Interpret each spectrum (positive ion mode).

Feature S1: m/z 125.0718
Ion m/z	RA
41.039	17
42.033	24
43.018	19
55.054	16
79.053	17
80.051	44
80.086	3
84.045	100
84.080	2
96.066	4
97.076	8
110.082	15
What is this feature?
Best ion formula, uncertain: C6H9N2O+. This scan alone may not settle the call. (p = 0.82).
Assigned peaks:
41.039 = C3H5+
42.033 = C2H4N+
43.018 = C2H3O+
55.054 = C4H7+
84.045 = C4H6NO+
97.076 = C5H9N2+

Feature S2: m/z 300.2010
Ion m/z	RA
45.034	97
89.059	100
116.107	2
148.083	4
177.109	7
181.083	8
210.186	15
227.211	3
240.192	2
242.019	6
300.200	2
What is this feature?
[M+NH4]+ of C12H26O7, probably Hexaethylene glycol, OCCOCCOCCOCCOCCOCCO. (p = 0.89).
Assigned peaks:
45.034 = C2H5O+
89.059 = C4H9O2+ from *CCOCCO
300.200 = C12H30NO7+ precursor
Structure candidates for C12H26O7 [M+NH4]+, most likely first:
Hexaethylene glycol, OCCOCCOCCOCCOCCOCCO, p=0.89
something else, p=0.11

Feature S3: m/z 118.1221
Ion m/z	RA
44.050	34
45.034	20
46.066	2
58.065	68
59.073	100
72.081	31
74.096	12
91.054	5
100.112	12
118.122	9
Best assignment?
[M+H]+ of C6H15NO, probably N,N-Diethylethanolamine, CCN(CC)CCO. Likely class: Organonitrogen compounds. (p = 0.80).
Assigned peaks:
44.050 = C2H6N+
45.034 = C2H5O+
58.065 = C3H8N+
72.081 = C4H10N+
74.096 = C4H12N+
100.112 = C6H14N+
118.122 = C6H16NO+ precursor
Structure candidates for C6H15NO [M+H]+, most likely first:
N,N-Diethylethanolamine, CCN(CC)CCO, p=0.80
something else, p=0.20

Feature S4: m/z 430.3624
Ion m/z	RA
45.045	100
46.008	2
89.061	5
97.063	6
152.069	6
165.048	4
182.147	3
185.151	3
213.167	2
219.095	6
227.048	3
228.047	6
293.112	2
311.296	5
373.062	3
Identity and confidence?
Ranked ion formulas (unconfirmed): C23H48N3O4+ 0.13. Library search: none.

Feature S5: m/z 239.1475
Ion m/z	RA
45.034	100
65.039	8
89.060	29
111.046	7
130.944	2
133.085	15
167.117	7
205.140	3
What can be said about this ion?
Tentatively pentaethylene glycol, OCCOCCOCCOCCOCCO (C10H22O6, [M+H]+). (p = 0.65).
Assigned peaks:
45.034 = C2H5O+
65.039 = C5H5+
89.060 = C4H9O2+
133.085 = C6H13O3+
Structure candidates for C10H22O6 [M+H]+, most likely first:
pentaethylene glycol, OCCOCCOCCOCCOCCO, p=0.65
something else, p=0.35

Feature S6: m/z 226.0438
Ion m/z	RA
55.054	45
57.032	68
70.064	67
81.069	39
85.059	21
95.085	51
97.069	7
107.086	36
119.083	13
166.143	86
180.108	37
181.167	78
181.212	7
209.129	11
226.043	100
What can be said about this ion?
Small ions: 57.032 C3H5O+. Formula: undetermined. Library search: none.

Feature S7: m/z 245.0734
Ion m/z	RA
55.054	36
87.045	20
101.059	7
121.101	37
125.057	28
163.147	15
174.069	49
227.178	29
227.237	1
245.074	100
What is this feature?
Small ions: 87.045 C4H7O2+, 55.054 C4H7+. Ranked ion formulas (unconfirmed): C14H14O2P+ 0.15. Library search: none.

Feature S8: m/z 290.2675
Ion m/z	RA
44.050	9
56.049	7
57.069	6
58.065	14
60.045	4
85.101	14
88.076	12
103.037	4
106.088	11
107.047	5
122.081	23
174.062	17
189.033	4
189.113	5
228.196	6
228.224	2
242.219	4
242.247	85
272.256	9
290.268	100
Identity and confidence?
Best ion formula, uncertain: C16H36NO3+. (p = 0.80).
Assigned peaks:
44.050 = C2H6N+
56.049 = C3H6N+
57.069 = C4H9+
58.065 = C3H8N+
60.045 = C2H6NO+
85.101 = C6H13+
88.076 = C4H10NO+
103.037 = C4H7O3+
122.081 = C4H12NO3+
228.196 = C13H26NO2+
242.247 = C15H32NO+
272.256 = C16H34NO2+
290.268 = C16H36NO3+ precursor
Structure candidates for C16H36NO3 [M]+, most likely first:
dodecyl-hydroxy-bis(2-hydroxyethyl)azanium, CCCCCCCCCCCC[N+](O)(CCO)CCO, p=0.30
something else, p=0.70

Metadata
Organism or sample type: Homo sapiens
MS platform: 6545 Q-TOF LC/MS
Study: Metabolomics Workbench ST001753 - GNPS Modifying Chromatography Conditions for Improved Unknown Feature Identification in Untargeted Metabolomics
Keywords: GNPS
